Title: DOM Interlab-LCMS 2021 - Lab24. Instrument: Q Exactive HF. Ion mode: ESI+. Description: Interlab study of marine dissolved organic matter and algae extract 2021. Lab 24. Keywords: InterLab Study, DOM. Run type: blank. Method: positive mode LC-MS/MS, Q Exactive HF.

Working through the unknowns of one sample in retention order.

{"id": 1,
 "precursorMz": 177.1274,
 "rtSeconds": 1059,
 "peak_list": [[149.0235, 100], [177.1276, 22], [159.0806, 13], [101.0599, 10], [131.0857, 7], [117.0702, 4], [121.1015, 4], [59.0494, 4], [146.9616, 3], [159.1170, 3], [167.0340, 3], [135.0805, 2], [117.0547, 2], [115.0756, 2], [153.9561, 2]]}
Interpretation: Best ion formula, uncertain: C12H17O+. May be an in-source fragment. Some main peaks are unassigned, so the spectrum may be mixed.

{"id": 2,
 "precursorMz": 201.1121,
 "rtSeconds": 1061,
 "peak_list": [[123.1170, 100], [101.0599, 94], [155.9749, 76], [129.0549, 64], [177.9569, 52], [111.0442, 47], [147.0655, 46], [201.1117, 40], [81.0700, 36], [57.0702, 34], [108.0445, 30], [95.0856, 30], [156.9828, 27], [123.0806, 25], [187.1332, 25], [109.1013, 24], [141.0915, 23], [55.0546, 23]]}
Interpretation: Possibly a dimer of the ion at 101.0599. Losses from the precursor: C2H4O2 to 141.0915, C6H10O4 to 55.0546. Low-mass fragments fit 147.0655 C6H11O4+, 129.0549 C6H9O3+, 123.1170 C9H15+, 111.0442 C6H7O2+, 101.0599 C5H9O2+.

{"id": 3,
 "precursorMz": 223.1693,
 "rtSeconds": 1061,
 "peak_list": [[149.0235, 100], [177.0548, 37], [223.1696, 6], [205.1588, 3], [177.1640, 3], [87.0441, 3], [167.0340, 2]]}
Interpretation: Ion formula C14H23O2+; adduct and structure open. Some main peaks are unassigned, so the spectrum may be mixed.

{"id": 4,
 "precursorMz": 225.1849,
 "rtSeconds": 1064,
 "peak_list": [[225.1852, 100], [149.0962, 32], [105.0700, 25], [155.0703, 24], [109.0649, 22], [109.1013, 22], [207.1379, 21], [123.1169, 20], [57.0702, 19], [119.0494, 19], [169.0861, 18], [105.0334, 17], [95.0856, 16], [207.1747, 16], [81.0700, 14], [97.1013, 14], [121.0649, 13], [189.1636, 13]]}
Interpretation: Losses from the precursor: H2O to 207.1747, 2 H2O to 189.1636. Ion formula C14H25O2+; adduct and structure open.

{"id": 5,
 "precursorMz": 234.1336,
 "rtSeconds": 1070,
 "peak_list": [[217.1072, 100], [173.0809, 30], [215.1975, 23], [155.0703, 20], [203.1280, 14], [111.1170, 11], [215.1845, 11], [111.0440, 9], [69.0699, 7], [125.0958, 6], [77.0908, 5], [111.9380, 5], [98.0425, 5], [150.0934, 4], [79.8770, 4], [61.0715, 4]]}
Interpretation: Losses from the precursor: NH3 to 217.1072. Likely Lactone G (AA-DEG), O=C1CCCCC(=O)OCCOCCO1 or a close isomer (C10H16O5, [M+NH4]+).
Structure candidates for C10H16O5 [M+NH4]+, most likely first: Lactone G (AA-DEG), O=C1CCCCC(=O)OCCOCCO1 (43%); other (57%)

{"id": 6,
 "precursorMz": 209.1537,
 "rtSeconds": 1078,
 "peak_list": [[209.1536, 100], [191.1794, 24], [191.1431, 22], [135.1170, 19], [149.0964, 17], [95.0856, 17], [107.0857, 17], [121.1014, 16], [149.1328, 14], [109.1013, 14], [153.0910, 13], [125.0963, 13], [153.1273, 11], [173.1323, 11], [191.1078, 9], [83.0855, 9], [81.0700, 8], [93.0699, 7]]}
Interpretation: Losses from the precursor: H2O to 191.1431, 2 H2O to 173.1323, C4H8 to 153.0910, C2H4O2 to 149.1328. Ion formula C13H21O2+; adduct and structure open.

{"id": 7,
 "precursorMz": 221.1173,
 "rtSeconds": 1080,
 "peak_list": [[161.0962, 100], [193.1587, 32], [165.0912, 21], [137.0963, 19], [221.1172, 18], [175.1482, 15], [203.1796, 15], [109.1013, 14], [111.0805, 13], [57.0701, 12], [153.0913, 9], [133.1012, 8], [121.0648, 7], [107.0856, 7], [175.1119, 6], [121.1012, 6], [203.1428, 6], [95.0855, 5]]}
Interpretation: Losses from the precursor: C2H4O2 to 161.0962. Likely formula C13H16O3 ([M+H]+, ion C13H17O3+).

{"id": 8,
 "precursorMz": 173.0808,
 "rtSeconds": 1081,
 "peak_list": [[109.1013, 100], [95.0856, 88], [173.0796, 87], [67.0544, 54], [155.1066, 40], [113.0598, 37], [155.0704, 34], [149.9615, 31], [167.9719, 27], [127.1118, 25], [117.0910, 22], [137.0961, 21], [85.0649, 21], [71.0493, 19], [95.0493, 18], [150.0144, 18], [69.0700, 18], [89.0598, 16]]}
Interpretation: Losses from the precursor: H2O to 155.0704, C2H4O2 to 113.0598. Ion formula C8H13O4+; adduct and structure open.

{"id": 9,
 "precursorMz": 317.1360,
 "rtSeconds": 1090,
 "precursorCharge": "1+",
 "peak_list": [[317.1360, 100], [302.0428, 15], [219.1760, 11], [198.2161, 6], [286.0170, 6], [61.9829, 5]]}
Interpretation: Best ion formula, uncertain: C16H22NaO5+. This ion alone may not settle the call.

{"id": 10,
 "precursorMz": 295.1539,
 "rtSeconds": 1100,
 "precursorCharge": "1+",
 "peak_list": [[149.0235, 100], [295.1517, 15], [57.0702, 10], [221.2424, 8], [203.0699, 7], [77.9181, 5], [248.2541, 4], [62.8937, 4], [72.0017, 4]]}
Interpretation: Likely formula C16H22O5 ([M+H]+, ion C16H23O5+). This scan alone may not settle the call.

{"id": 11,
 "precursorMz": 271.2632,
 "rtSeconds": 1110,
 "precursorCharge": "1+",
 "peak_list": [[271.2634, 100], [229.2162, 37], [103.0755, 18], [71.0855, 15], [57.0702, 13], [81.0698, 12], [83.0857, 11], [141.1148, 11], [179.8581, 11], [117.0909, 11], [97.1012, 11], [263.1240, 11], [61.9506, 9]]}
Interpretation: Losses from the precursor: C3H6 to 229.2162. Likely formula C17H34O2 ([M+H]+, ion C17H35O2+). Likely class: Fatty Acyls.
Structure candidates for C17H34O2 [M+H]+, most likely first: Isopropyl myristate, CCCCCCCCCCCCCC(=O)OC(C)C (30%); Propyl tetradecanoate, CCCCCCCCCCCCCC(=O)OCCC (4%); FA 17:0, CCCCCCCCCCCCCCCCC(=O)O (3%); other (63%)

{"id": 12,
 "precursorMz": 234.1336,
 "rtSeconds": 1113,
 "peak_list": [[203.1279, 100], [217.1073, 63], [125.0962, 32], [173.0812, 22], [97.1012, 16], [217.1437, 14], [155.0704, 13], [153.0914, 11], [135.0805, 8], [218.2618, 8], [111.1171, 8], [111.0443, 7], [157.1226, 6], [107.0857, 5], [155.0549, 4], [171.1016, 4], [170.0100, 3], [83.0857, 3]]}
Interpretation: Losses from the precursor: NH3 to 217.1073. Ion formula C10H20NO5+; adduct and structure open.

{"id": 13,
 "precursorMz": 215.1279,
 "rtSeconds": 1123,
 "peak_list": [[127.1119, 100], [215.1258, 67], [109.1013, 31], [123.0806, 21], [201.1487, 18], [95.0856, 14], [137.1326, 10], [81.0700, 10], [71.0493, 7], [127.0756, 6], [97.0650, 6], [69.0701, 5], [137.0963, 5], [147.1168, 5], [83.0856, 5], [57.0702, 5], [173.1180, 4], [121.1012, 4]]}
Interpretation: Low-mass fragments fit 137.1326 C10H17+, 127.1119 C8H15O+, 123.0806 C8H11O+, 109.1013 C8H13+, 95.0856 C7H11+. Tentative formulas, best first: C11H19O4+, score 0.80.

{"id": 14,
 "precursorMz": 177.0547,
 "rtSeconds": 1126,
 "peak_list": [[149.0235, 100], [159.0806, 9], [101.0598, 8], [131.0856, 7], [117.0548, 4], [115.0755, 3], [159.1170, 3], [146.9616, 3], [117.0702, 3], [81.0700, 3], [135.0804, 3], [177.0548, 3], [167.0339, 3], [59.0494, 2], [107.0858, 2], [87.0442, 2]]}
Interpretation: Losses from the precursor: C2H4 to 149.0235. Tentatively Monoethyl phthalate, CCOC(=O)c1ccccc1C(=O)O or a related isomer (C10H10O4, [M+H-H2O]+).
Structure candidates for C10H10O4 [M+H-H2O]+, most likely first: Monoethyl phthalate, CCOC(=O)c1ccccc1C(=O)O (27%); other (73%)

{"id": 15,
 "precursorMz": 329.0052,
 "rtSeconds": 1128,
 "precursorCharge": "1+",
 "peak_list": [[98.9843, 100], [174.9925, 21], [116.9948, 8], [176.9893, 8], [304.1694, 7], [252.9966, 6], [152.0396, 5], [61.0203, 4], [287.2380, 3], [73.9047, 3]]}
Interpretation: Best ion formula, uncertain: C9H19Cl3O4P+. What was isolated is the M+2 isotope of that ion.
